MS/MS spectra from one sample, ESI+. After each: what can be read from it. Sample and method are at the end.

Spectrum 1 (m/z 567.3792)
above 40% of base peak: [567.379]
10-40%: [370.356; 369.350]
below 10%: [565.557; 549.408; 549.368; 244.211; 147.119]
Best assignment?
Ion C29H56N2NaO5S+, likely [M+Na]+ of C29H56N2O5S; structure open. Class: Fatty Acyls. This ion alone may not settle the call. Retention 4.0 min.

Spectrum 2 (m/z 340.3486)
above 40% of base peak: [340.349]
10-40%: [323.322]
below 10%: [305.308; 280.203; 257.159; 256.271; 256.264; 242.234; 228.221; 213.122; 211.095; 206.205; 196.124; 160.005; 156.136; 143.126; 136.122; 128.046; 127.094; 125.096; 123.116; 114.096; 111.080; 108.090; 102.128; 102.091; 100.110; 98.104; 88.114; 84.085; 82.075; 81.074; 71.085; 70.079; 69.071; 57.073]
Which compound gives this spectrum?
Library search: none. No formula scored well. Losses from the precursor: NH3 to 323.322. Low-mass fragments fit 102.128 C6H16N+, 71.085 C5H11+. Retention 4.5 min.

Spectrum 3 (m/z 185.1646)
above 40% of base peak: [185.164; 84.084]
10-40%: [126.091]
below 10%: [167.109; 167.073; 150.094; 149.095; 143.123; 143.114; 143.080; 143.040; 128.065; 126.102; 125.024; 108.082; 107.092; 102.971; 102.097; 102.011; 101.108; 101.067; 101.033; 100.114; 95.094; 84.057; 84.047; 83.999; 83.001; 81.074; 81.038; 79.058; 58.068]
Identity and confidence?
Tentative composition C10H21N2O+. The call may need more than this one scan. Retention 4.6 min.

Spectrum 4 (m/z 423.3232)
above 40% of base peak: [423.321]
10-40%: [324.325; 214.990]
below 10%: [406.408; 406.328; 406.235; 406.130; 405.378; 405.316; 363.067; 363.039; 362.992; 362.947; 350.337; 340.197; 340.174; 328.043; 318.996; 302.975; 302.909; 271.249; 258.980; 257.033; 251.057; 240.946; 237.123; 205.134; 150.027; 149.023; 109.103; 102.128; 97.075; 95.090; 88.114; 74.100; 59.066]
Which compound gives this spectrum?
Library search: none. No formula scored well. Losses from the precursor: H2O to 405.316. Low-mass fragments fit 102.128 C6H16N+. Retention 4.6 min.

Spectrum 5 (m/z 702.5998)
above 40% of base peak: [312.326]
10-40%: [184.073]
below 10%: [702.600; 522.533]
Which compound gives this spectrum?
Tentative composition C44H80NO5+. Retention 4.9 min.
Fragment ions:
  184.073 C9H12O4+•
  312.326 C20H42NO+
  702.600 precursor

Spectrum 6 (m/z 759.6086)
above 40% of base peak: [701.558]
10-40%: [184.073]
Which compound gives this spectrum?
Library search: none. Tentative formulas, best first: C42H83N2O9+ (score 0.10, explains 84%). Retention 5.4 min.

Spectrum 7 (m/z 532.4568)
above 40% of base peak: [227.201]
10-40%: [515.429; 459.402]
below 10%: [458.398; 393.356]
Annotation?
Tentative composition C30H62NO6+. Retention 5.7 min.
Fragment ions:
  227.201 C14H27O2+
  459.402 C27H55O5+ (loss of C3H7NO)
  515.429 C30H59O6+ (loss of NH3)

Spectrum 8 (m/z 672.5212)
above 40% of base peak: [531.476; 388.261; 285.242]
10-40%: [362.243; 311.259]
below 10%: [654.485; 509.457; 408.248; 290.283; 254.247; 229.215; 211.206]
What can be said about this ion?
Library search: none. Tentative formulas, best first: C41H70NO6+ (score 0.12, explains 91%). Retention 6.0 min.

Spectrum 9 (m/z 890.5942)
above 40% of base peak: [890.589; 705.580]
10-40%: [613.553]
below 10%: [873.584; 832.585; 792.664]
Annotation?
Tentative composition C50H85NO10P+. A better scan would help confirm this. Retention 6.1 min.

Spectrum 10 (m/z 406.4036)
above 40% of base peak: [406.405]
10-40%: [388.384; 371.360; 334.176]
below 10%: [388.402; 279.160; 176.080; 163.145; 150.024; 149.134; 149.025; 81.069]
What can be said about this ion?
Tentative composition C27H52NO+. A better scan would help confirm this. Retention 6.3 min.

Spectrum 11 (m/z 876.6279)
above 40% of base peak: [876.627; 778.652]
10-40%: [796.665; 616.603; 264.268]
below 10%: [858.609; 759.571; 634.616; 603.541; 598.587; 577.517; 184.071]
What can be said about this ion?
Tentatively the lipid SHexCer 41:2;O2 (C47H89NO11S, [M+H]+). Retention 6.4 min.
Fragment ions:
  264.268 C18H34N+
  577.517 C37H69O4+
  616.603 C41H78NO2+
  778.652 C47H88NO7+ (loss of H2O4S)
  796.665 C47H90NO8+ (loss of SO3)
  876.627 precursor

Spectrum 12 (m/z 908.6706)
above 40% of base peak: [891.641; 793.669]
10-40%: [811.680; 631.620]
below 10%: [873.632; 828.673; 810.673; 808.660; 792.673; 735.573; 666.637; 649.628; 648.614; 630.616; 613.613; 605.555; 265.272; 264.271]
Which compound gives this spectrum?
Tentatively the lipid SHexCer 42:2;O2 (C48H91NO11S, [M+NH4]+). The selected precursor is its M+1 isotope peak. Retention 6.7 min.

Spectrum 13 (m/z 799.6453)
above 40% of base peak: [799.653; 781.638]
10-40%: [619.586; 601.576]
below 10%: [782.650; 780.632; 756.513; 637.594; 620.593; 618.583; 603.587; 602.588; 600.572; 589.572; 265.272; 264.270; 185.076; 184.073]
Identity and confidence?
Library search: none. No formula scored well. Losses from the precursor: H2O to 781.638, C6H12O6 to 619.586. Retention 7.1 min.

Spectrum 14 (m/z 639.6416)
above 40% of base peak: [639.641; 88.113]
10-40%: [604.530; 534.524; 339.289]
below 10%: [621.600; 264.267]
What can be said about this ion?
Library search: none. Tentative formulas, best first: C40H83N2O3+ (score 0.10, explains 56%). Low-mass fragments fit 88.113 C5H14N+. Retention 7.1 min.

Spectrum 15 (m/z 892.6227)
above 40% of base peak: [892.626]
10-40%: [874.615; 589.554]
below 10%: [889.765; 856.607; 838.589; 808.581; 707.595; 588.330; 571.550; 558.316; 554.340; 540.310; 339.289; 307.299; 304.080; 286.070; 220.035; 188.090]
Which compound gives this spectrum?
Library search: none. No formula scored well. Losses from the precursor: H2O to 874.615, 2 H2O to 856.607. Retention 7.2 min.

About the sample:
Species: Mus musculus
Study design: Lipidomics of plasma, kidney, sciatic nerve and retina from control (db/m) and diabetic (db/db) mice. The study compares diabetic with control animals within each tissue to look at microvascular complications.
Run details: health: diabetic; enos background: +/+; material: sciatic nerve; genotype: db/db
Dataset: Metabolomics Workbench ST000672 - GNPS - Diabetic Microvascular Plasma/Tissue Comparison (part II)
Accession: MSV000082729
